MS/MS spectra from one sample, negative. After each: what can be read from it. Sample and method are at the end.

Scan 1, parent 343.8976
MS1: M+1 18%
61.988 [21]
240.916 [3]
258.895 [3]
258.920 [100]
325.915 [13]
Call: Likely inorganic or metal-containing ion. This scan alone may not settle the call. Estimated probability 0.77. RT 10.0 min. Collision energy 30.

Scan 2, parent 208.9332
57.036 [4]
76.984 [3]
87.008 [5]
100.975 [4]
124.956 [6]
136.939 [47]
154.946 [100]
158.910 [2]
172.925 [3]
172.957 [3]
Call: Likely inorganic or metal-containing ion. This scan alone may not settle the call. Estimated probability 0.78. RT 9.7 min. Collision energy 30.

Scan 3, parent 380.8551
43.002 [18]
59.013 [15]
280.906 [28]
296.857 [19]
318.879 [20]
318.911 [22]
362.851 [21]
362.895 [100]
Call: Likely inorganic or metal-containing ion. This scan alone may not settle the call. Estimated probability 0.64. The spectrum may be mixed. RT 9.8 min. Collision energy 30.

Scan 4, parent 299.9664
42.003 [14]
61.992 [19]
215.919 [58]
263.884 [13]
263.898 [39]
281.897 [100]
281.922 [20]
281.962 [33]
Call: Likely inorganic or metal-containing ion. This scan alone may not settle the call. Estimated probability 0.76. RT 10.0 min. Collision energy 30.

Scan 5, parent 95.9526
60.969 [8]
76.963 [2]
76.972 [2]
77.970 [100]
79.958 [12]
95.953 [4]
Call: Likely inorganic or metal-containing ion. Estimated probability 0.80. RT 9.9 min. Collision energy 30.

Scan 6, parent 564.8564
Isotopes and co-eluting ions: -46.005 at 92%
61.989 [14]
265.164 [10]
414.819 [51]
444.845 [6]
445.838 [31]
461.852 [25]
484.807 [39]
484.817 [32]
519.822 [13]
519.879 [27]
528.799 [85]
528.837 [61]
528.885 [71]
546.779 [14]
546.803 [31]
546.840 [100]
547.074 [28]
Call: Losses from the precursor: HCl to 528.885, 2 H2O to 528.837. RT 10.0 min. Collision energy 30.

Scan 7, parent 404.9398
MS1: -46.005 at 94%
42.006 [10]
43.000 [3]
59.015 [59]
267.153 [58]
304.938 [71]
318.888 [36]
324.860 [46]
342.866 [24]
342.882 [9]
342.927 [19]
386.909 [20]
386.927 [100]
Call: Likely inorganic or metal-containing ion. This scan alone may not settle the call. Estimated probability 0.76. RT 9.8 min. Collision energy 30.

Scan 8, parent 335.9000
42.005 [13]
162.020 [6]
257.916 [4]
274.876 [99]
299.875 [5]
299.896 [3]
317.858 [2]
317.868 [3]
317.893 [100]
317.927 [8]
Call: Likely inorganic or metal-containing ion. Estimated probability 0.80. RT 9.9 min. Collision energy 30.

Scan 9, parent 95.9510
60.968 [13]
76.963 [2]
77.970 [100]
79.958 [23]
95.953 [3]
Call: Likely inorganic or metal-containing ion. Estimated probability 0.80. The spectrum may be mixed. RT 9.8 min. Collision energy 30.

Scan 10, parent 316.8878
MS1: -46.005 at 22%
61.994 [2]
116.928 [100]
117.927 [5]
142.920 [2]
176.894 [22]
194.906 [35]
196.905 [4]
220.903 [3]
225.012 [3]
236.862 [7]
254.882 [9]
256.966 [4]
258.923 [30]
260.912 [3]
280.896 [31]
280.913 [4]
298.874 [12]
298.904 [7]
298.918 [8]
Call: Likely inorganic or metal-containing ion. Estimated probability 0.80. RT 10.0 min. Collision energy 30.

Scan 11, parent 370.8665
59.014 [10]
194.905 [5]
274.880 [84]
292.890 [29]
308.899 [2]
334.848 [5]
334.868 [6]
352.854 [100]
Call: Losses from the precursor: H2O to 352.854. By mass alone: 59.014 C2H3O2-. RT 9.7 min. Collision energy 30.

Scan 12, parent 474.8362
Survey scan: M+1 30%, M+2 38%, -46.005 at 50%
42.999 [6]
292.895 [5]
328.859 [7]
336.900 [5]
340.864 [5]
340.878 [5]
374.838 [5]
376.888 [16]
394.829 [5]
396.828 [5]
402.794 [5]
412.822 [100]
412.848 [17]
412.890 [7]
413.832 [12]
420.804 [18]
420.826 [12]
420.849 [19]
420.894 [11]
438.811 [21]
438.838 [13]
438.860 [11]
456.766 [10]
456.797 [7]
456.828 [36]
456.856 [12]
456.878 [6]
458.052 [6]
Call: Likely inorganic or metal-containing ion. This scan alone may not settle the call. Estimated probability 0.78. RT 9.8 min. Collision energy 30.

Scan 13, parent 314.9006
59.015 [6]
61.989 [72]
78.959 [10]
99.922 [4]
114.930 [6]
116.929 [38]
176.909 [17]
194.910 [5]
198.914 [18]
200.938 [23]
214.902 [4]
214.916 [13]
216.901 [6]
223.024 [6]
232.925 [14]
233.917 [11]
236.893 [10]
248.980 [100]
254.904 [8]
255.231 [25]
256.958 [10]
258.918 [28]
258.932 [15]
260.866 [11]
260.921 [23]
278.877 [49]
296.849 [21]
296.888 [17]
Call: Likely inorganic or metal-containing ion. This scan alone may not settle the call. Estimated probability 0.75. The spectrum may be mixed. RT 9.9 min. Collision energy 30.

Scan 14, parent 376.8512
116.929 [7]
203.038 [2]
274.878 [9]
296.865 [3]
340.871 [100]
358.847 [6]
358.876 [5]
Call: Likely inorganic or metal-containing ion. Estimated probability 0.80. RT 10.0 min. Collision energy 30.

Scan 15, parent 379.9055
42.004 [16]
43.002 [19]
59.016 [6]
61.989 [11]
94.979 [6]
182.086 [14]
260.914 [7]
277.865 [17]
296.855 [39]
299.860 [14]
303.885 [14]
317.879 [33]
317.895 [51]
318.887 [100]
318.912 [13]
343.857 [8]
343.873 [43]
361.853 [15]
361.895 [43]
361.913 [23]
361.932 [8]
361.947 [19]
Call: Likely inorganic or metal-containing ion. This scan alone may not settle the call. Estimated probability 0.77. RT 10.0 min. Collision energy 30.

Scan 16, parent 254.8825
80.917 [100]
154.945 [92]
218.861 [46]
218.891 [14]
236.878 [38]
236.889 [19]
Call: Likely inorganic or metal-containing ion. Estimated probability 0.80. The spectrum may be mixed. RT 9.7 min. Collision energy 30.

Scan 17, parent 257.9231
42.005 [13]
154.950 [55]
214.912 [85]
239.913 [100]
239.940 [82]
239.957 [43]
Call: Likely inorganic or metal-containing ion. Estimated probability 0.80. RT 9.9 min. Collision energy 30.

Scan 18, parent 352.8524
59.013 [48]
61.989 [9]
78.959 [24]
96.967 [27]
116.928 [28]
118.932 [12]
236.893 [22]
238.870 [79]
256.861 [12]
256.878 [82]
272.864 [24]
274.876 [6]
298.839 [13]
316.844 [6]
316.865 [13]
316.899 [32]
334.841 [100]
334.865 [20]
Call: Losses from the precursor: H2O to 334.841. By mass alone: 59.013 C2H3O2-. RT 9.7 min. Collision energy 30.

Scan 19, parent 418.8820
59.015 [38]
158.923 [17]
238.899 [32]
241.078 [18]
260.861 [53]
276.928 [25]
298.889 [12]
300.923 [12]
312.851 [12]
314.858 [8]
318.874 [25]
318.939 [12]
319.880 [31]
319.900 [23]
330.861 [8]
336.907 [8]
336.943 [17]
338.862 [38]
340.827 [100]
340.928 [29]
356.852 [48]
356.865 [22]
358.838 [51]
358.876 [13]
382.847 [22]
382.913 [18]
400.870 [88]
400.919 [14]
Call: Losses from the precursor: H2O to 400.870. By mass alone: 59.015 C2H3O2-. The spectrum may be mixed. RT 9.7 min. Collision energy 30.

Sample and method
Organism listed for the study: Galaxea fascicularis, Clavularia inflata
Acquired on: ABI Sciex 6600 TripleTOF
Sample metadata: treatment: control (27 °C); time: 72 h; method: HILIC, negative mode; material: whole coral holobiont; chromatography: HILIC; ACQUITY UPLC BEH Amide (100 x 2.1mm,1.7um)
Data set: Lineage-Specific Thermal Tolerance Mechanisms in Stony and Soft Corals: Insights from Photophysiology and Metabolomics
